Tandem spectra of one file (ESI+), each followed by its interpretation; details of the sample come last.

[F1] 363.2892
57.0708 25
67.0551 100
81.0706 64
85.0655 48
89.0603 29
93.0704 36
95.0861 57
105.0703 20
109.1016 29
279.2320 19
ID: Peaks explained: 81.0706 C6H9+, 67.0551 C5H7+. Likely formula C23H40O4 ([M+H-H2O]+, ion C23H39O3+). Estimated probability 0.72. CE 27.5.

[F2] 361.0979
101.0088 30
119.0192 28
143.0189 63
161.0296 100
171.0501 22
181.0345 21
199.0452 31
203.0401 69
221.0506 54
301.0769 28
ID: Neutral losses: C2H4O2 to 301.0769, C6H10O5 to 199.0452, C6H12O6 to 181.0345. No formula scored well. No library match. CE 27.5.

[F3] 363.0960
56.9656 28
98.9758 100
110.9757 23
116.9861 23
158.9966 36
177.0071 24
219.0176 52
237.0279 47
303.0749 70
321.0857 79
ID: Likely calcium adduct ion: CaC13H23O9+. Estimated probability 0.58. CE 27.5.

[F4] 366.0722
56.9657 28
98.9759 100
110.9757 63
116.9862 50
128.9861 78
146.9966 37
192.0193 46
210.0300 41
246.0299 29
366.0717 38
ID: No formula scored well. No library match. CE 27.5.

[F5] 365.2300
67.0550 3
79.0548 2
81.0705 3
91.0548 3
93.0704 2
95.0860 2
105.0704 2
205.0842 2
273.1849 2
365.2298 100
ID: Fragments with one fitting formula: 91.0548 C7H7+, 81.0705 C6H9+, 79.0548 C6H7+. Possible markers: 91.0548 (benzyl or tropylium). No formula scored well. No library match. CE 27.5.

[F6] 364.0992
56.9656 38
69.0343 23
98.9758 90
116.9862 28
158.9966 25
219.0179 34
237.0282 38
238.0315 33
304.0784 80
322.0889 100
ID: Neutral losses: C2H2O to 322.0889, C2H4O2 to 304.0784. No formula scored well. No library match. CE 27.5.

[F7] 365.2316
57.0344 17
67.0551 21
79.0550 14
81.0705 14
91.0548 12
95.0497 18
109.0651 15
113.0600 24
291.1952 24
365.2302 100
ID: Fragments with one fitting formula: 113.0600 C6H9O2+, 109.0651 C7H9O+, 95.0497 C6H7O+. No formula scored well. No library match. CE 27.5.

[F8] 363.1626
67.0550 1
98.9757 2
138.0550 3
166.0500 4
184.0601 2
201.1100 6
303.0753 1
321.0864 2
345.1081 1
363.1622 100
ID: Neutral losses: C6H10O5 to 201.1100. Fragments with one fitting formula: 138.0550 C7H8NO2+. No formula scored well. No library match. CE 27.5.

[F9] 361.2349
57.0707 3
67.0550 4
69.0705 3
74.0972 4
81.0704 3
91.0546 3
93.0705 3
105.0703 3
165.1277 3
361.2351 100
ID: Assigned ions: 165.1277 C11H17O+, 105.0703 C8H9+, 93.0705 C7H9+, 81.0704 C6H9+, 69.0705 C5H9+, 67.0550 C5H7+. Ion formula probably C20H34NaO4+. Estimated probability 0.87. CE 27.5.

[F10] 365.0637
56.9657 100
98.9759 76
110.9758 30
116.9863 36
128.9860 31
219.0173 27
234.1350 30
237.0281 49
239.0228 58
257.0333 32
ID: Likely calcium adduct ion: CaC11H19NO10+. Estimated probability 0.67. CE 27.5.

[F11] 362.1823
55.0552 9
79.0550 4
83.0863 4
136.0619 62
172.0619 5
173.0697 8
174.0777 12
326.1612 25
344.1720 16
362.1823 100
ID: Neutral losses: H2O to 344.1720, 2 H2O to 326.1612. Fragment formulas: 344.1720 C17H22N5O3+, 326.1612 C17H20N5O2+, 174.0777 C8H8N5+, 136.0619 C5H6N5+. Likely formula C17H23N5O4 ([M+H]+, ion C17H24N5O4+). Estimated probability 0.84. CE 27.5.

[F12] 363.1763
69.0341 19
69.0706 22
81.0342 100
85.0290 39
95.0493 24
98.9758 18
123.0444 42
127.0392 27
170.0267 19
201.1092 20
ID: Fragments with one fitting formula: 123.0444 C7H7O2+, 85.0290 C4H5O2+, 81.0342 C5H5O+. No formula scored well. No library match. CE 27.5.

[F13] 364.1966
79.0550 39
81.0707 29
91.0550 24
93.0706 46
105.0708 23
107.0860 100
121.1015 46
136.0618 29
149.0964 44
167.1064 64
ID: Fragment formulas: 167.1064 C10H15O2+, 121.1015 C9H13+, 107.0860 C8H11+, 93.0706 C7H9+. Tentatively CC(=CCO)CCC=C(C)C(=O)OC1OC(CO)C(O)C(O)C1O or a related isomer (C16H26O8, [M+NH4]+). Estimated probability 0.54. CE 27.5.

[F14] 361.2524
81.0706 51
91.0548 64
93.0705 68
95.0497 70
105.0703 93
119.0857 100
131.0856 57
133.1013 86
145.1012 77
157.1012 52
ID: Tentative formulas, best first: C26H33O+, score 0.86. If C26H33O+: fragments: 145.1012 C11H13+, 133.1013 C10H13+, 119.0857 C9H11+, 105.0703 C8H9+, 95.0497 C6H7O+, 93.0705 C7H9+. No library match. CE 27.5.

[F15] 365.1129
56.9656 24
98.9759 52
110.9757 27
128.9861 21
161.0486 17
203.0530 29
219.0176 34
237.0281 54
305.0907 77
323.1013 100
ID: Likely calcium adduct ion: CaC13H25O9+. Estimated probability 0.72. CE 27.5.

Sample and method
Study organism: Lygodium japonicum
Mass spectrometer: Q Exactive
Data set: Reference metabolome of Lygodium japonicum, several tissues, redundant spectra removed
